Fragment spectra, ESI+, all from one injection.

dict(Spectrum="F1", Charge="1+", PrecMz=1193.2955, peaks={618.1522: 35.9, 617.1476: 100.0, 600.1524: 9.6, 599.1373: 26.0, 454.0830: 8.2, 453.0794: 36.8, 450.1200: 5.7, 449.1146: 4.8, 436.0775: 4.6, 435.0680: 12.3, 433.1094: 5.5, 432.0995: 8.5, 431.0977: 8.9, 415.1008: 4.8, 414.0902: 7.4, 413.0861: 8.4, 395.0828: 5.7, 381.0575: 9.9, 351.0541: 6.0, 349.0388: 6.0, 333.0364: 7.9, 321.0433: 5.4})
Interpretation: Tentative composition C54H58NaO29+. Another ion of the same compound would help confirm this. Some main peaks are unassigned, so the spectrum may be mixed. RT 169 s.

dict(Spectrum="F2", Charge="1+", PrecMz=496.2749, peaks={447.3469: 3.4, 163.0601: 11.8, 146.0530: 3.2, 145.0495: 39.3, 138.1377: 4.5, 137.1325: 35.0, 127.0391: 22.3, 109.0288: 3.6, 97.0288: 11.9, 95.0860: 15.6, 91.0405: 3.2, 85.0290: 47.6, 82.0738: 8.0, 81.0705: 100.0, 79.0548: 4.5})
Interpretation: Tentatively Jasminoside N, CC(C)=CCCC(C)=CCOC1OC(COC2OC(CO)C(O)C(O)C2O)C(O)C(O)C1O or a related isomer (C22H38O11, [M+NH4]+). Likely class: Prenol lipids. Estimated probability 0.51. RT 181 s.
Candidates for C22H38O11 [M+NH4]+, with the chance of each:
- 12% Jasminoside N, CC(C)=CCCC(C)=CCOC1OC(COC2OC(CO)C(O)C(O)C2O)C(O)C(O)C1O
- 9% C=CC(C)(CCC=C(C)C)OC1OC(CO)C(OC2OC(CO)C(O)C(O)C2O)C(O)C1O
- 6% CC(C)=CCCC(C)=CCOC1OC(CO)C(OC2OC(CO)C(O)C(O)C2O)C(O)C1O
- 3% C=CC(C)(CCC=C(C)C)OC1OC(COC2OC(CO)C(O)C(O)C2O)C(O)C(O)C1O (in silico)
- 70% something else
Peak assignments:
- 79.0548 C6H7+
- 81.0705 C6H9+
- 85.0290 C4H5O2+
- 95.0860 C7H11+
- 97.0288 C5H5O2+
- 127.0391 C6H7O3+
- 137.1325 C10H17+
- 145.0495 C6H9O4+
- 163.0601 C6H11O5+

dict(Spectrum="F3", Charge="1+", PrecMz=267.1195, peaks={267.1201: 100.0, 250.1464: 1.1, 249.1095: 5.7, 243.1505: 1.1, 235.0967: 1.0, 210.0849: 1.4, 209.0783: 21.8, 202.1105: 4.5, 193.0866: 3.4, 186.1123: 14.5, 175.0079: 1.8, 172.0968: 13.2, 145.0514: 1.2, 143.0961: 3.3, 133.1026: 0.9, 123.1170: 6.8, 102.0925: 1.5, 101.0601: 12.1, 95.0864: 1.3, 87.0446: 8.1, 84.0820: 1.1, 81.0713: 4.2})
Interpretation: Tentative composition C12H20NaO5+. A better scan would help confirm this. Estimated probability 0.77. RT 174 s.
Peak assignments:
- 87.0446 C4H7O2+
- 95.0864 C7H11+
- 101.0601 C5H9O2+
- 123.1170 C9H15+
- 193.0866 C11H13O3+ (CH7NaO2 lost)
- 209.0783 C9H14NaO4+ (C3H6O lost)
- 249.1095 C12H18NaO4+ (H2O lost)
- 267.1201 C12H20NaO5+ precursor

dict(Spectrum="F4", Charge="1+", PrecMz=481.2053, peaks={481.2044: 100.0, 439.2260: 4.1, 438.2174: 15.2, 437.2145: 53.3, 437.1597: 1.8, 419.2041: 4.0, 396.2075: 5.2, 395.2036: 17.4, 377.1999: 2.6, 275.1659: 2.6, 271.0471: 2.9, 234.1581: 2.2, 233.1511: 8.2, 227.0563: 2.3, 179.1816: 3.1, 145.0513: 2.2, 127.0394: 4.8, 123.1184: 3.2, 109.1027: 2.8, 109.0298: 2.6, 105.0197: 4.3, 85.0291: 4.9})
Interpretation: C22H34NaO10+; most likely C22H34O10 as [M+Na]+. No structure assigned. Estimated probability 0.77. RT 180 s.
Peak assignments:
- 85.0291 C4H5O2+
- 127.0394 C6H7O3+
- 227.0563 C10H11O6+
- 233.1511 C13H22NaO2+
- 275.1659 C17H23O3+
- 395.2036 C19H32NaO7+ (C3H2O3 lost)
- 419.2041 C21H32NaO7+ (CH2O3 lost)
- 437.2145 C21H34NaO8+ (CO2 lost)
- 481.2044 C22H34NaO10+ precursor

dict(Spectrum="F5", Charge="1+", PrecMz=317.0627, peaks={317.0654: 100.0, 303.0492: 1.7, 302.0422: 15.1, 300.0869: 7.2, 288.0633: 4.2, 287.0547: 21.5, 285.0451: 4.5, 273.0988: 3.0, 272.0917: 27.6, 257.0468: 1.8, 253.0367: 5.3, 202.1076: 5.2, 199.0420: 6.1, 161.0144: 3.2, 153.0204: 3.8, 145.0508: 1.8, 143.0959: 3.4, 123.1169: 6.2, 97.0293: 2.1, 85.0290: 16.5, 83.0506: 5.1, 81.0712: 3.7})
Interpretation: Tentative composition C16H13O7+. RT 163 s.

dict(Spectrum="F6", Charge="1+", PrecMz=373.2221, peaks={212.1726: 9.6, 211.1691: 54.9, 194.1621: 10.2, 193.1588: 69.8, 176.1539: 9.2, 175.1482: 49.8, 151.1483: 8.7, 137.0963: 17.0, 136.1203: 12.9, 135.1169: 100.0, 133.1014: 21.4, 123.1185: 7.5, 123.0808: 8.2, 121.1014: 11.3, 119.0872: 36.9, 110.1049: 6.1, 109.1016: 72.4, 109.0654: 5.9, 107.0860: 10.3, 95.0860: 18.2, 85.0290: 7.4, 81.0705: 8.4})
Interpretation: C19H33O7+; most likely C19H32O7 as [M+H]+. No structure assigned. Likely class: Fatty Acyls. Estimated probability 0.98. RT 164 s.
Candidates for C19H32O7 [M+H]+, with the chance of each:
- 12% CC1=CC(=O)CC(C)(C)C1CCC(C)OC1OC(CO)C(O)C(O)C1O
- 88% something else
Peak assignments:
- 81.0705 C6H9+
- 85.0290 C4H5O2+
- 95.0860 C7H11+
- 107.0860 C8H11+
- 109.0654 C7H9O+
- 109.1016 C8H13+
- 121.1014 C9H13+
- 123.0808 C8H11O+
- 133.1014 C10H13+
- 135.1169 C10H15+
- 137.0963 C9H13O+
- 151.1483 C11H19+
- 175.1482 C13H19+
- 193.1588 C13H21O+
- 211.1691 C13H23O2+

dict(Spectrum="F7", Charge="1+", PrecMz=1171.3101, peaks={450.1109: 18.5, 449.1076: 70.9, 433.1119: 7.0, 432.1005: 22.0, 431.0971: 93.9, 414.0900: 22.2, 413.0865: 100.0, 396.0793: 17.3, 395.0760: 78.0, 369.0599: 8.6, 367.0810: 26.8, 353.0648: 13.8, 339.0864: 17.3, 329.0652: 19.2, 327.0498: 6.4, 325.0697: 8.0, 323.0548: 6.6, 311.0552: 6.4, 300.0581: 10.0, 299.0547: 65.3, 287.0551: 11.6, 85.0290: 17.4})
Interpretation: Tentative composition C54H59O29+. Another ion of the same compound would help confirm this. Estimated probability 0.88. RT 171 s.
Peak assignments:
- 85.0290 C4H5O2+
- 287.0551 C15H11O6+
- 299.0547 C16H11O6+
- 311.0552 C17H11O6+
- 323.0548 C18H11O6+
- 327.0498 C17H11O7+
- 329.0652 C17H13O7+
- 339.0864 C19H15O6+
- 353.0648 C19H13O7+
- 367.0810 C20H15O7+
- 369.0599 C19H13O8+
- 395.0760 C21H15O8+
- 413.0865 C21H17O9+
- 431.0971 C21H19O10+
- 433.1119 C21H21O10+
- 449.1076 C21H21O11+

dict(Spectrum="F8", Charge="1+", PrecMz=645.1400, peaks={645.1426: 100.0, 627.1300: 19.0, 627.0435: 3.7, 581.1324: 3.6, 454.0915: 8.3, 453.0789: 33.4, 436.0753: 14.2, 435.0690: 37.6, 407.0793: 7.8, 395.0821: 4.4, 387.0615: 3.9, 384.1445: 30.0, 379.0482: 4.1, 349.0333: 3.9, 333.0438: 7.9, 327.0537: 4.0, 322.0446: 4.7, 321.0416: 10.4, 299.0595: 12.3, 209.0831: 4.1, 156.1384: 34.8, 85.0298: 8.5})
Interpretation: C28H30NaO16+; most likely C28H30O16 as [M+Na]+. No structure assigned. Estimated probability 0.87. RT 178 s.
Peak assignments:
- 299.0595 C7H16NaO11+
- 327.0537 C8H16NaO12+
- 333.0438 C10H14NaO11+
- 349.0333 C17H10NaO7+
- 379.0482 C11H16NaO13+
- 407.0793 C13H20NaO13+
- 435.0690 C21H16NaO9+
- 453.0789 C21H18NaO10+
- 454.0915 C23H18O10+•
- 645.1426 C28H30NaO16+ precursor

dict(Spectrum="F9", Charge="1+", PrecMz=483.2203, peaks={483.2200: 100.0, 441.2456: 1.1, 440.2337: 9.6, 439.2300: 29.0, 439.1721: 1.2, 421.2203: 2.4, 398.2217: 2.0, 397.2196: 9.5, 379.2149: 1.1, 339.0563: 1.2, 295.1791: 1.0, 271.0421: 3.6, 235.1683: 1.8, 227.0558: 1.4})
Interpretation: C22H36NaO10+; most likely C22H36O10 as [M+Na]+. No structure assigned. Estimated probability 0.85. RT 185 s.
Peak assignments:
- 227.0558 C10H11O6+
- 235.1683 C13H24NaO2+
- 271.0421 C9H12NaO8+
- 397.2196 C19H34NaO7+ (C3H2O3 lost)
- 421.2203 C21H34NaO7+ (CH2O3 lost)
- 439.2300 C21H36NaO8+ (CO2 lost)
- 483.2200 C22H36NaO10+ precursor

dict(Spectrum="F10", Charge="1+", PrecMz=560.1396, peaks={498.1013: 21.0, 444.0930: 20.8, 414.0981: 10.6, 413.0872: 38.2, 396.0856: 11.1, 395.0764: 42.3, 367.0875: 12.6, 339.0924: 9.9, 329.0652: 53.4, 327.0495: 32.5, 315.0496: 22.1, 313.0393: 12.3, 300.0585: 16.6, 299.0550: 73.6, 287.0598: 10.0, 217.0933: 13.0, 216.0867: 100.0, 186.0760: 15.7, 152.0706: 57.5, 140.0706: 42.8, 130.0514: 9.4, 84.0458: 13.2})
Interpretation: Tentative composition C26H26NO13+. Estimated probability 0.56. RT 165 s.
Peak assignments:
- 140.0706 C7H10NO2+
- 152.0706 C8H10NO2+
- 186.0760 C8H12NO4+
- 216.0867 C9H14NO5+
- 299.0550 C16H11O6+
- 315.0496 C16H11O7+
- 327.0495 C17H11O7+
- 329.0652 C17H13O7+
- 339.0924 C12H19O11+
- 367.0875 C13H19O12+
- 395.0764 C21H15O8+
- 413.0872 C21H17O9+
- 414.0981 C24H16NO6+
- 444.0930 C21H18NO10+

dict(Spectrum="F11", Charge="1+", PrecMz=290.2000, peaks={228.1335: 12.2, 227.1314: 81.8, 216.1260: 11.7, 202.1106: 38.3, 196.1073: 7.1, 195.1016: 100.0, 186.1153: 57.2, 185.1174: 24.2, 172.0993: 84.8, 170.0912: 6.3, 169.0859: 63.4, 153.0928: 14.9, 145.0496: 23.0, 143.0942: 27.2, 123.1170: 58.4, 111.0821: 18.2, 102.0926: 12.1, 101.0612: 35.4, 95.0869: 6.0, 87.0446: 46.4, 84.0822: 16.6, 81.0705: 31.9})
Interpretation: Small ions: 123.1170 C9H15+, 87.0446 C4H7O2+, 81.0705 C6H9+. No confident formula. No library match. RT 174 s.

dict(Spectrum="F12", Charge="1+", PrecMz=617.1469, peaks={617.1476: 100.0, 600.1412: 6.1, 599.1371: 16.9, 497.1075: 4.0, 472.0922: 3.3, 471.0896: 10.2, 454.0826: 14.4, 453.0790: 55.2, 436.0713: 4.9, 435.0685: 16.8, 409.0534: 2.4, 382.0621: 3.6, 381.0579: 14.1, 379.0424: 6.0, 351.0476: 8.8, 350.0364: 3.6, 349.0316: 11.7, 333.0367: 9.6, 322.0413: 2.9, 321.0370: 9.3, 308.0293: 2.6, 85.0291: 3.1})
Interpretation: Likely 2''-O-rhamnosylisoorietin, CC1OC(OC2C(c3c(O)cc4oc(-c5ccc(O)c(O)c5)cc(=O)c4c3O)OC(CO)C(O)C2O)C(O)C(O)C1O or a close isomer (C27H30O15, [M+Na]+). Estimated probability 0.85. RT 168 s.
Candidates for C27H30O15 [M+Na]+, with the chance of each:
- 33% 2''-O-rhamnosylisoorietin, CC1OC(OC2C(c3c(O)cc4oc(-c5ccc(O)c(O)c5)cc(=O)c4c3O)OC(CO)C(O)C2O)C(O)C(O)C1O
- 4% Orientin 2''-O-rhamnoside, CC1OC(OC2C(c3c(O)cc(O)c4c(=O)cc(-c5ccc(O)c(O)c5)oc34)OC(CO)C(O)C2O)C(O)C(O)C1O
- 63% something else
Peak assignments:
- 85.0291 C4H5O2+
- 321.0370 C16H10NaO6+
- 333.0367 C17H10NaO6+
- 349.0316 C17H10NaO7+
- 351.0476 C17H12NaO7+
- 379.0424 C18H12NaO8+
- 381.0579 C18H14NaO8+
- 409.0534 C19H14NaO9+
- 435.0685 C21H16NaO9+
- 453.0790 C21H18NaO10+
- 471.0896 C21H20NaO11+
- 599.1371 C27H28NaO14+ (H2O lost)
- 617.1476 C27H30NaO15+ precursor

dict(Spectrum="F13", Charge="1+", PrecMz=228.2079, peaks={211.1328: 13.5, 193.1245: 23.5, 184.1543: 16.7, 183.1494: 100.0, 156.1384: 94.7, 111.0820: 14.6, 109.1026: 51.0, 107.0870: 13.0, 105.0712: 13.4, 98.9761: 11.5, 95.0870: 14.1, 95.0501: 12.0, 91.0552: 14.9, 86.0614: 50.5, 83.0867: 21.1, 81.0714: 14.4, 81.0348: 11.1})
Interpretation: Tentative composition C12H26N3O+. A better scan would help confirm this. RT 176 s.

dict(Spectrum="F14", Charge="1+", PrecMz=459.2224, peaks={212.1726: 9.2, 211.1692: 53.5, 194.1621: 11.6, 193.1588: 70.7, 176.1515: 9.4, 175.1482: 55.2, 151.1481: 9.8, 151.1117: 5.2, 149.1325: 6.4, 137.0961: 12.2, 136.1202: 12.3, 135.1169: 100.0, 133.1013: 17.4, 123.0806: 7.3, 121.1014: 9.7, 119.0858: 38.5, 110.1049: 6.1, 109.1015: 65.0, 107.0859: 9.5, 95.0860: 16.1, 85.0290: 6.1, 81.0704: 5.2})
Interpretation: Tentatively CC1=CC(=O)CC(C)(C)C1CCC(C)OC1OC(COC(=O)CC(=O)O)C(O)C(O)C1O or a related isomer (C22H34O10, [M+H]+). Likely class: Fatty Acyls. Estimated probability 0.69. RT 180 s.
Candidates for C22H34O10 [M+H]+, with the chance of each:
- 69% CC1=CC(=O)CC(C)(C)C1CCC(C)OC1OC(COC(=O)CC(=O)O)C(O)C(O)C1O
- 31% something else
Peak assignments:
- 81.0704 C6H9+
- 85.0290 C4H5O2+
- 95.0860 C7H11+
- 107.0859 C8H11+
- 109.1015 C8H13+
- 119.0858 C9H11+
- 121.1014 C9H13+
- 123.0806 C8H11O+
- 133.1013 C10H13+
- 135.1169 C10H15+
- 137.0961 C9H13O+
- 149.1325 C11H17+
- 151.1117 C10H15O+
- 151.1481 C11H19+
- 175.1482 C13H19+
- 193.1588 C13H21O+
- 211.1692 C13H23O2+

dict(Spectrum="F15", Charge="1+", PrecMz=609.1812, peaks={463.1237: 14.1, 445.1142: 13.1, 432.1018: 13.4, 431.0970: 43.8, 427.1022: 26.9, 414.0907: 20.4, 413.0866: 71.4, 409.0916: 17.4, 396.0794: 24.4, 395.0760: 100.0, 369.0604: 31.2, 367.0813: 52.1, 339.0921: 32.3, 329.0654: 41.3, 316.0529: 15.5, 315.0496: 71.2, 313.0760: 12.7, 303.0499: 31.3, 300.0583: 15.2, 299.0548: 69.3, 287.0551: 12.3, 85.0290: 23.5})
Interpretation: Ion formula C28H33O15+; adduct and structure open. Likely class: Flavonoids. Estimated probability 0.99. RT 178 s.
Peak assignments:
- 85.0290 C4H5O2+
- 287.0551 C15H11O6+
- 299.0548 C16H11O6+
- 303.0499 C15H11O7+
- 313.0760 C10H17O11+
- 315.0496 C16H11O7+
- 329.0654 C17H13O7+
- 339.0921 C12H19O11+
- 367.0813 C20H15O7+
- 369.0604 C19H13O8+
- 413.0866 C21H17O9+
- 427.1022 C22H19O9+
- 431.0970 C21H19O10+
- 445.1142 C22H21O10+
- 463.1237 C22H23O11+

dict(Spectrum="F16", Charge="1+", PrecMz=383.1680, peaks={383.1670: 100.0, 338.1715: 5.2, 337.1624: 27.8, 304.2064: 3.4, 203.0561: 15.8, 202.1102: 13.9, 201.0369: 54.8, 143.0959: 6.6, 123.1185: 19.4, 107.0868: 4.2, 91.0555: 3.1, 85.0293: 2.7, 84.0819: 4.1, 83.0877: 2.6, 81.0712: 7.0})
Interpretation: C17H28NaO8+; most likely C17H28O8 as [M+Na]+. No structure assigned. Estimated probability 0.81. RT 182 s.
Peak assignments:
- 85.0293 C4H5O2+
- 201.0369 C6H10NaO6+
- 203.0561 C8H11O6+
- 337.1624 C16H26NaO6+ (CH2O2 lost)
- 383.1670 C17H28NaO8+ precursor

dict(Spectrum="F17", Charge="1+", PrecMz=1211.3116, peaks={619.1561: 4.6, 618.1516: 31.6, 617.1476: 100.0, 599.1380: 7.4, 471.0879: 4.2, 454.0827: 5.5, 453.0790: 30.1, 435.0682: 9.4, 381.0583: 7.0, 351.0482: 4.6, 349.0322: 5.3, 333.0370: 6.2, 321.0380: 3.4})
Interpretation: Ion formula C54H60NaO30+; adduct and structure open. Some main peaks are unassigned, so the spectrum may be mixed. RT 167 s.

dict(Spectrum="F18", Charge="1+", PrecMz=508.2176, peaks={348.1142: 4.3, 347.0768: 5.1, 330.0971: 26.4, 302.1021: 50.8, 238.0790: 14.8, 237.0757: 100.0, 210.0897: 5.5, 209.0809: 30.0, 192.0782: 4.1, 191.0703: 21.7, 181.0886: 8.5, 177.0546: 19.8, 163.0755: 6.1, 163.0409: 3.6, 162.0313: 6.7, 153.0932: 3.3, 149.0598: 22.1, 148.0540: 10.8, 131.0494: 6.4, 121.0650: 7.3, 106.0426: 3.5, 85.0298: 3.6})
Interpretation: Tentative composition C25H34NO10+. Estimated probability 0.81. RT 167 s.
Peak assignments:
- 121.0650 C8H9O+
- 131.0494 C9H7O+
- 149.0598 C9H9O2+
- 163.0755 C10H11O2+
- 177.0546 C10H9O3+
- 191.0703 C11H11O3+
- 209.0809 C11H13O4+
- 237.0757 C12H13O5+
- 302.1021 C16H16NO5+
- 330.0971 C17H16NO6+
- 347.0768 C17H15O8+

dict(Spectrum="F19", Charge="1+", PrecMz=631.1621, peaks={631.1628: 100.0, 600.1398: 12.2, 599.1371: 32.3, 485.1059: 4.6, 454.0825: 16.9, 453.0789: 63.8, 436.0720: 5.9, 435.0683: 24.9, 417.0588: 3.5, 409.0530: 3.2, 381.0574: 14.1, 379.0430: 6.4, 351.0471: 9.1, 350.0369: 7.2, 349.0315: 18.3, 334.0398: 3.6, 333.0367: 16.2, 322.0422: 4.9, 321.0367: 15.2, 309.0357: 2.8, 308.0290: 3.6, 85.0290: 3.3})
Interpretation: Tentatively COc1cc2oc(-c3ccc(O)c(O)c3)cc(=O)c2c(O)c1C1OC(CO)C(O)C(O)C1OC1OC(C)C(O)C(O)C1O or a related isomer (C28H32O15, [M+Na]+). Estimated probability 0.50. RT 183 s.
Peak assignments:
- 85.0290 C4H5O2+
- 321.0367 C16H10NaO6+
- 333.0367 C17H10NaO6+
- 349.0315 C17H10NaO7+
- 351.0471 C17H12NaO7+
- 379.0430 C18H12NaO8+
- 381.0574 C18H14NaO8+
- 409.0530 C19H14NaO9+
- 435.0683 C21H16NaO9+
- 453.0789 C21H18NaO10+
- 485.1059 C22H22NaO11+
- 599.1371 C27H28NaO14+ (CH4O lost)
- 631.1628 C28H32NaO15+ precursor

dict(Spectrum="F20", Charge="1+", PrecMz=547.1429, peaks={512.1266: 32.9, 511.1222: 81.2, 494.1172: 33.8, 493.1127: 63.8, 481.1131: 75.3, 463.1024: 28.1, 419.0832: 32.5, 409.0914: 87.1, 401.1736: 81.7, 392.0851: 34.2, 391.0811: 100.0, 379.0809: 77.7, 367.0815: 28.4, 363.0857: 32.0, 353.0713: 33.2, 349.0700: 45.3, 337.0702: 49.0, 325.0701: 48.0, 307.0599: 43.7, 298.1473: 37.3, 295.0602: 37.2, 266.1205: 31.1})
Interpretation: Ion formula C26H27O13+; adduct and structure open. Estimated probability 0.99. RT 177 s.
Peak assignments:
- 295.0602 C17H11O5+
- 307.0599 C18H11O5+
- 325.0701 C18H13O6+
- 337.0702 C19H13O6+
- 349.0700 C20H13O6+
- 353.0713 C12H17O12+
- 363.0857 C21H15O6+
- 367.0815 C20H15O7+
- 379.0809 C21H15O7+
- 409.0914 C22H17O8+
- 419.0832 C16H19O13+
- 463.1024 C25H19O9+ (CH8O4 lost)
- 481.1131 C25H21O10+ (CH6O3 lost)
- 493.1127 C26H21O10+ (3 H2O lost)
- 511.1222 C26H23O11+ (2 H2O lost)

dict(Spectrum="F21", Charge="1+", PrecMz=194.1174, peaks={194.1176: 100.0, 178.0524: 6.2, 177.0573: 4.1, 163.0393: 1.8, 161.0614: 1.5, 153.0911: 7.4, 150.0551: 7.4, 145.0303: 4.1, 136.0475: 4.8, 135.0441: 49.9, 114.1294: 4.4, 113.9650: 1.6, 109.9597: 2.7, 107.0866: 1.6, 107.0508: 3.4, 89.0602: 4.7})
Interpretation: C11H16NO2+; most likely C11H15NO2 as [M+H]+. No structure assigned. Estimated probability 0.87. RT 175 s.
Peak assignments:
- 135.0441 C8H7O2+ (C3H9N lost)
- 150.0551 C8H8NO2+ (C3H8 lost)
- 153.0911 C9H13O2+ (C2H3N lost)
- 194.1176 C11H16NO2+ precursor

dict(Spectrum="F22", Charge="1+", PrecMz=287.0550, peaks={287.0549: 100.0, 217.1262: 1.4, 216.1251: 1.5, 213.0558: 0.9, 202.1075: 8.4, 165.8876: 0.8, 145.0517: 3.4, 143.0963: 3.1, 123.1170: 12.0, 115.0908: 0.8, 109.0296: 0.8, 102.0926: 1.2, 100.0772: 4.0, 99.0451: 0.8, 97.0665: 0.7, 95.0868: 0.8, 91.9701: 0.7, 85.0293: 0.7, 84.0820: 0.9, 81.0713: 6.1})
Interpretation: Tentative composition C15H11O6+. A better scan would help confirm this. RT 169 s.

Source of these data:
Organism: Zea mays
Mass spectrometer: Q-Exactive
Health: healthy
Method: Q-Exactive LC-MS/MS
Study: 3D-Maize I
Keywords: Maize, Metabolomics, LC-MS/MS
